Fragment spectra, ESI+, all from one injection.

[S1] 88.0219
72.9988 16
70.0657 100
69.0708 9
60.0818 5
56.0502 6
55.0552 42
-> Small ions: 56.0502 C3H6N+. tR 18.8 min. CE 30.

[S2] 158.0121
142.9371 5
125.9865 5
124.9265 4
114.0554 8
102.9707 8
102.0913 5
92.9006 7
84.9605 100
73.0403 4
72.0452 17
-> Unassigned. tR 18.8 min. CE 30.

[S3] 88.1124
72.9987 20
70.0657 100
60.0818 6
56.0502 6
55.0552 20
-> No confident match or formula. tR 18.8 min. CE 30.

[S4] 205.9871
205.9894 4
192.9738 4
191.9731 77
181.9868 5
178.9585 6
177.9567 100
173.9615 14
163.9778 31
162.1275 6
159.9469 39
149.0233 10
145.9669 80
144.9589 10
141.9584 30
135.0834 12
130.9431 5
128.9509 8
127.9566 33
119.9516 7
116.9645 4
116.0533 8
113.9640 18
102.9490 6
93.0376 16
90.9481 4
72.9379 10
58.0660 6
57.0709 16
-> Reads as inorganic or metal-containing ion. Estimated probability 0.80. tR 18.8 min. CE 30.

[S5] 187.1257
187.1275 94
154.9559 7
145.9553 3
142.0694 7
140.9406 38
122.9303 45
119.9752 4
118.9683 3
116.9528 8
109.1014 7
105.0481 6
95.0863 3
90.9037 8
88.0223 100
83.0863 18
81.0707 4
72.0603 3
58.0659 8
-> Tentatively 3-cyclohexyl-1,1-dimethylthiourea, CN(C)C(=S)NC1CCCCC1 (C9H18N2S, [M+H]+). Estimated probability 0.62. tR 18.8 min. CE 30.
Chance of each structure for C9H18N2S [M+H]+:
- 3-cyclohexyl-1,1-dimethylthiourea, CN(C)C(=S)NC1CCCCC1, p=0.62
- not listed, p=0.38

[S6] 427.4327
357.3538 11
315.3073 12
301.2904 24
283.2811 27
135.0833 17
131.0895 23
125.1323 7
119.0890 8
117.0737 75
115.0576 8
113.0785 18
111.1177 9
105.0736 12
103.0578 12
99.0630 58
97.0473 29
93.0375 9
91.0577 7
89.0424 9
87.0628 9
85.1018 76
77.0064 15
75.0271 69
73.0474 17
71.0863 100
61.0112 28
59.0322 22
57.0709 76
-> Small ions: 111.1177 C8H15+, 85.1018 C6H13+, 71.0863 C5H11+. tR 18.8 min. CE 30.

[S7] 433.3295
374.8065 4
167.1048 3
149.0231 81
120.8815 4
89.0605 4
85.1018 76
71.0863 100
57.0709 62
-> Ion C27H45O4+, likely [M+H]+ of C27H44O4; structure open. Class: Benzene and substituted derivatives. Estimated probability 0.92. tR 18.8 min. CE 30.
Chance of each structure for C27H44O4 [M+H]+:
- CC(C)CCCCCCCOC(=O)c1ccccc1C(=O)OCCCCCCC(C)C, p=0.14
- 2-O-decyl 1-O-nonyl benzene-1,2-dicarboxylate, CCCCCCCCCCOC(=O)c1ccccc1C(=O)OCCCCCCCCC, p=0.09
- not listed, p=0.77

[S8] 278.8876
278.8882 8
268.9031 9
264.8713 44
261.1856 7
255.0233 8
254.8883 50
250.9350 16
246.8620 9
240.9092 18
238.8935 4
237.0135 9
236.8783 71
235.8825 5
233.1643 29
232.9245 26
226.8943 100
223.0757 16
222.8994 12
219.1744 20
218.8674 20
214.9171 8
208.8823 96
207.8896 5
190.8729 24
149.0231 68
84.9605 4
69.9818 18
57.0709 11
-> Reads as inorganic or metal-containing ion. Estimated probability 0.80. tR 18.8 min. CE 30.

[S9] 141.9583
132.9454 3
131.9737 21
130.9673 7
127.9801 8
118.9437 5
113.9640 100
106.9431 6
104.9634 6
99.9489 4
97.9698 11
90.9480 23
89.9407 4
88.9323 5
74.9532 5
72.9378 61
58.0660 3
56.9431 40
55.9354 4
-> Reads as inorganic or metal-containing ion. Estimated probability 0.80. tR 18.8 min. CE 30.

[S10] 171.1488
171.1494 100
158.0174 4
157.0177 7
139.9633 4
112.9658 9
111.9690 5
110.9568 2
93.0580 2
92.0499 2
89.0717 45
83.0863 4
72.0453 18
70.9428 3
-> Ion C9H19N2O+, likely [M+H]+ of C9H18N2O; structure open. A better scan would help confirm this. Estimated probability 0.75. tR 18.8 min. CE 30.

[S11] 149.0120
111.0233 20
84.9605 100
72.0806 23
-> Reads as inorganic or metal-containing ion. A better scan would help confirm this. Estimated probability 0.78. tR 18.8 min. CE 30.

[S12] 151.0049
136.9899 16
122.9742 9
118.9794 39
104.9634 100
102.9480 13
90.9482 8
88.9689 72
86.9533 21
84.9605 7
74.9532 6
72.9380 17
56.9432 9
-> Reads as inorganic or metal-containing ion. Estimated probability 0.80. tR 18.8 min. CE 30.

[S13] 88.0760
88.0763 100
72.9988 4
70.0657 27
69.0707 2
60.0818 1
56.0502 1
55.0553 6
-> Precursor loses H2O to 70.0657. Small ions: 70.0657 C4H8N+. Commonly read as 70.0657 (proline immonium), though other structures fit. tR 18.8 min. CE 30.

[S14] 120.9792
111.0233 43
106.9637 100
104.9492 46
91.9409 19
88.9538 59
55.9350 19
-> Reads as inorganic or metal-containing ion. Estimated probability 0.80. tR 18.8 min. CE 30.

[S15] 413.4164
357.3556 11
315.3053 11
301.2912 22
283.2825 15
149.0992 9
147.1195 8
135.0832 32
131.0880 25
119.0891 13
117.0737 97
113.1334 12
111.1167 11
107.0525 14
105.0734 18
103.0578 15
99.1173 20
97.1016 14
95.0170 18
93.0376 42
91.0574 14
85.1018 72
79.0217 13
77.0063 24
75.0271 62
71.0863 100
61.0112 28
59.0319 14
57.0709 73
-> Precursor loses C4H8 to 357.3556. Small ions: 99.1173 C7H15+, 85.1018 C6H13+, 71.0863 C5H11+. tR 18.8 min. CE 30.

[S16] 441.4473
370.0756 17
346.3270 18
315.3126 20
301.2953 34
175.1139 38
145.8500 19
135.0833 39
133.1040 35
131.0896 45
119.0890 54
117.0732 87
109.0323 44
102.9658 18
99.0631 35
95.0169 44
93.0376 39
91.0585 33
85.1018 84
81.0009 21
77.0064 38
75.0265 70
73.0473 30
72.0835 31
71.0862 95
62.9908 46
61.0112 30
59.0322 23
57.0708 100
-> Small ions: 85.1018 C6H13+, 71.0862 C5H11+. tR 18.8 min. CE 30.

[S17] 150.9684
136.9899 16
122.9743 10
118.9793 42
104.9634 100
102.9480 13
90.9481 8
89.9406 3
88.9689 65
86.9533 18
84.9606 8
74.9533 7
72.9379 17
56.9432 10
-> Reads as inorganic or metal-containing ion. Estimated probability 0.80. tR 18.9 min. CE 30.

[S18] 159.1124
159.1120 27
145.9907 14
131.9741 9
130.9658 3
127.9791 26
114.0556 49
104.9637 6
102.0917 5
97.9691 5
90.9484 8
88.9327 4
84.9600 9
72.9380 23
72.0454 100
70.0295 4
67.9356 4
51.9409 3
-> Tentatively N,N-dimethylmorpholine-4-carboxamide, CN(C)C(=O)N1CCOCC1 (C7H14N2O2, [M+H]+). Estimated probability 0.54. tR 18.9 min. CE 30.
Chance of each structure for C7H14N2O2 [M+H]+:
- N,N-dimethylmorpholine-4-carboxamide, CN(C)C(=O)N1CCOCC1, p=0.54
- not listed, p=0.46

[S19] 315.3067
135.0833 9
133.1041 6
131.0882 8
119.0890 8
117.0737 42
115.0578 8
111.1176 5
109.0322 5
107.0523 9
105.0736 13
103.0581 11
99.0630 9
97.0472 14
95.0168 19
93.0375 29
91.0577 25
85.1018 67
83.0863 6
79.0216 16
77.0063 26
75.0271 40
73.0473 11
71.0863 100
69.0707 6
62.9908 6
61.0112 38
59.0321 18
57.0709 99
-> Small ions: 85.1018 C6H13+, 83.0863 C6H11+, 71.0863 C5H11+. tR 18.9 min. CE 30.

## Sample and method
Sample origin: Homo sapiens
MS platform: Agilent 6545 QTOF
Extract: 80% methanol
Strain: MDA-MB-231
Genotype: KDM2B knockdown (shKDM2B)
Material: breast cancer cells
Run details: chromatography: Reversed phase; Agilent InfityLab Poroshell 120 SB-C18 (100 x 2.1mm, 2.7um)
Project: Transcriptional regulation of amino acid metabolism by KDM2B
